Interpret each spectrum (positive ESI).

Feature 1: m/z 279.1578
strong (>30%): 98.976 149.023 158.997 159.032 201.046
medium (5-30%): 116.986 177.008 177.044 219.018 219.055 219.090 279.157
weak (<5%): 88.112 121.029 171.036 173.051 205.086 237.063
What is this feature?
Reads as calcium adduct ion (CaC10H27N2O4+). Confidence 0.73. tR 194 s.

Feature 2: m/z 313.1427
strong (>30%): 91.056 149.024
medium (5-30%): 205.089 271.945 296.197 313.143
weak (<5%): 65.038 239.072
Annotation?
The ion is C19H21O4+. This scan alone may not settle the call. tR 196 s.

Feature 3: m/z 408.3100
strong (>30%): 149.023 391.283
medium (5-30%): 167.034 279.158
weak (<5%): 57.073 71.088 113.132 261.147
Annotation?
Ion C24H42NO4+, likely [M+NH4]+ of C24H38O4; structure open. Class: Benzene and substituted derivatives. Confidence 0.87. tR 215 s.
Annotated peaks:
  391.283: C24H39O4+ (loss of NH3)
  279.158: C16H23O4+
  167.034: C8H7O4+
  149.023: C8H5O3+
Chance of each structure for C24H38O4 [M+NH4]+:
  Bis(2-ethylhexyl) terephthalate, CCCCC(CC)COC(=O)c1ccc(C(=O)OCC(CC)CCCC)cc1 (0.30)
  bis(2-ethylhexyl) benzene-1,3-dicarboxylate, CCCCC(CC)COC(=O)c1cccc(C(=O)OCC(CC)CCCC)c1 (0.09)
  dioctyl benzene-1,4-dicarboxylate, CCCCCCCCOC(=O)c1ccc(C(=O)OCCCCCCCC)cc1 (0.06)
  bis(6-methylheptyl) benzene-1,3-dicarboxylate, CC(C)CCCCCOC(=O)c1cccc(C(=O)OCCCCCC(C)C)c1 (0.04)
  dioctyl benzene-1,3-dicarboxylate, CCCCCCCCOC(=O)c1cccc(C(=O)OCCCCCCCC)c1 (0.04)
  something else (0.47)

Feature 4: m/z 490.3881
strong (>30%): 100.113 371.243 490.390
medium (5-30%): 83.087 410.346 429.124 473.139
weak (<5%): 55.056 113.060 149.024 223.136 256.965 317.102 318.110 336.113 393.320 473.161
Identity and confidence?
Best ion formula, uncertain: C30H52NO4+. This scan alone may not settle the call. Confidence 0.65. tR 224 s.
Annotated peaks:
  490.390: C30H52NO4+ precursor
  149.024: C8H5O3+
  113.060: C6H9O2+
  100.113: C6H14N+

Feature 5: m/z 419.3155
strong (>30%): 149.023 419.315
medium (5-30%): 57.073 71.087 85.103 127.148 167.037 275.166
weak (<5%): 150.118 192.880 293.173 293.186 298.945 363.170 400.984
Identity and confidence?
The ion is C26H43O4+. This scan alone may not settle the call. Confidence 0.96. tR 287 s.
Annotated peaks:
  419.315: C26H43O4+ precursor
  293.173: C17H25O4+
  149.023: C8H5O3+
  127.148: C9H19+
Chance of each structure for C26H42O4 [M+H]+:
  bis(3,4,4-trimethylhexyl) benzene-1,2-dicarboxylate, CCC(C)(C)C(C)CCOC(=O)c1ccccc1C(=O)OCCC(C)C(C)(C)CC (0.07)
  Diisononyl phthalate, CC(C)CCCCCCOC(=O)c1ccccc1C(=O)OCCCCCCC(C)C (0.06)
  2-(16-methylheptadecoxycarbonyl)benzoic acid, CC(C)CCCCCCCCCCCCCCCOC(=O)c1ccccc1C(=O)O (0.04)
  something else (0.83)

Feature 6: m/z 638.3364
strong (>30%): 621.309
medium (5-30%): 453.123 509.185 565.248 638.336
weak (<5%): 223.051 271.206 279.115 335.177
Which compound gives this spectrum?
Best ion formula, uncertain: C33H54NO7P2+. Confidence 0.59. tR 296 s.
Annotated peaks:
  638.336: C33H54NO7P2+ precursor
  621.309: C33H51O7P2+ (loss of NH3)
  565.248: C29H43O7P2+ (loss of C4H11N)
  509.185: C25H35O7P2+
  453.123: C21H27O7P2+
  335.177: C19H28O3P+
Chance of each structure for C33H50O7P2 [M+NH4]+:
  CC(C)(C)c1ccc(OP2OCC3(CO2)COP(=O)(Oc2ccc(C(C)(C)C)cc2C(C)(C)C)OC3)c(C(C)(C)C)c1 (0.39)
  something else (0.61)

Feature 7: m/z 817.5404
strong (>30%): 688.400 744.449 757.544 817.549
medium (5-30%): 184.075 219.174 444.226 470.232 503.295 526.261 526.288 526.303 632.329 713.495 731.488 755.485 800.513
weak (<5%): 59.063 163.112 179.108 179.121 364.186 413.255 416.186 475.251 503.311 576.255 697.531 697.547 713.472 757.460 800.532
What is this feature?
Precursor loses NH3 to 800.513. Small ions: 163.112 C11H15O+. tR 309 s.

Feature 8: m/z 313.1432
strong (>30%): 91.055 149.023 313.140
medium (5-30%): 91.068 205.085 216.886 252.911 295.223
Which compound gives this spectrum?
Likely Benzyl butyl phthalate, CCCCOC(=O)c1ccccc1C(=O)OCc1ccccc1 or a close isomer (C19H20O4, [M+H]+). This scan alone may not settle the call. Confidence 0.85. tR 328 s.
Annotated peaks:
  313.140: C19H21O4+ precursor
  205.085: C12H13O3+
  149.023: C8H5O3+
Chance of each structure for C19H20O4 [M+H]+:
  Benzyl butyl phthalate, CCCCOC(=O)c1ccccc1C(=O)OCc1ccccc1 (0.85)
  something else (0.15)

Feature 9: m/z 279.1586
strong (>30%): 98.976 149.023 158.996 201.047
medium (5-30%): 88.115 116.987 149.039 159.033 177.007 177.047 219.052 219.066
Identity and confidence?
Reads as calcium adduct ion (CaC10H27N2O4+). Confidence 0.73. tR 476 s.

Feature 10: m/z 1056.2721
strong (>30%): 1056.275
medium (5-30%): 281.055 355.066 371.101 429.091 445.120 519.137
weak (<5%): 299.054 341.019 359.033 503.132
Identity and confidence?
Likely siloxane background ion. Confidence 0.95. tR 511 s.

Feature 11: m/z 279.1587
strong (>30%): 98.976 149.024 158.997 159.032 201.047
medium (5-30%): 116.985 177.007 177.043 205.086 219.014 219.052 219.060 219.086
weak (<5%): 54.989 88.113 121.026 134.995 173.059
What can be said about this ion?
Reads as calcium adduct ion (CaC10H27N2O4+). Confidence 0.73. tR 520 s.

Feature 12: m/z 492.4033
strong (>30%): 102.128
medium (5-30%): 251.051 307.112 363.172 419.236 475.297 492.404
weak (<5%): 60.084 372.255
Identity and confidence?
Small ions: 102.128 C6H16N+. Candidate ion formulas, none certain: C30H54NO4+ (score 0.27, explains 34%). tR 520 s.

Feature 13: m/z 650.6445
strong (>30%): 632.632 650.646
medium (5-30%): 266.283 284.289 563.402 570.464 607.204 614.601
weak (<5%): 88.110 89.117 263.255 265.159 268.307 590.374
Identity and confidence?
Ion C42H84NO3+, likely [M+H]+ of C42H83NO3; structure open. Class: Sphingolipids. Confidence 0.98. tR 523 s.
Annotated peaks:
  650.646: C42H84NO3+ precursor
  632.632: C42H82NO2+ (loss of H2O)
  266.283: C18H36N+

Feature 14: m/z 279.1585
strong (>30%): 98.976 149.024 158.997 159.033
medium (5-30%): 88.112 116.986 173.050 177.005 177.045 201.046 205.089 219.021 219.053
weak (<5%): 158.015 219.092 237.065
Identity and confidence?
Reads as calcium adduct ion (CaC10H27N2O4+). Confidence 0.73. tR 660 s.

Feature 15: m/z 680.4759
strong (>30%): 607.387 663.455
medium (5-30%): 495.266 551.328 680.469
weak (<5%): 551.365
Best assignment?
Likely Tris(2,4-di-tert-butylphenyl)phosphate, CC(C)(C)c1ccc(OP(=O)(Oc2ccc(C(C)(C)C)cc2C(C)(C)C)Oc2ccc(C(C)(C)C)cc2C(C)(C)C)c(C(C)(C)C)c1 or a close isomer (C42H63O4P, [M+NH4]+). Class: Organic phosphoric acids and derivatives. Confidence 0.78. tR 668 s.
Annotated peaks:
  663.455: C42H64O4P+ (loss of NH3)
  607.387: C38H56O4P+ (loss of C4H11N)
  551.328: C34H48O4P+
  495.266: C30H40O4P+
Chance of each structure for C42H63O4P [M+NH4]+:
  Tris(2,4-di-tert-butylphenyl)phosphate, CC(C)(C)c1ccc(OP(=O)(Oc2ccc(C(C)(C)C)cc2C(C)(C)C)Oc2ccc(C(C)(C)C)cc2C(C)(C)C)c(C(C)(C)C)c1 (0.36)
  tris(3,5-ditert-butylphenyl) phosphate, CC(C)(C)c1cc(OP(=O)(Oc2cc(C(C)(C)C)cc(C(C)(C)C)c2)Oc2cc(C(C)(C)C)cc(C(C)(C)C)c2)cc(C(C)(C)C)c1 (0.04)
  something else (0.60)

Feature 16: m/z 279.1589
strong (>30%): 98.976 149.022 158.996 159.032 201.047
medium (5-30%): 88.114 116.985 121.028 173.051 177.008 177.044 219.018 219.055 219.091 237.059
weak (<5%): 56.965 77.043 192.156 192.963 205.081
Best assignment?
Reads as calcium adduct ion (CaC10H27N2O4+). Confidence 0.73. tR 691 s.

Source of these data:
This injection: run type: pooled QC
Project: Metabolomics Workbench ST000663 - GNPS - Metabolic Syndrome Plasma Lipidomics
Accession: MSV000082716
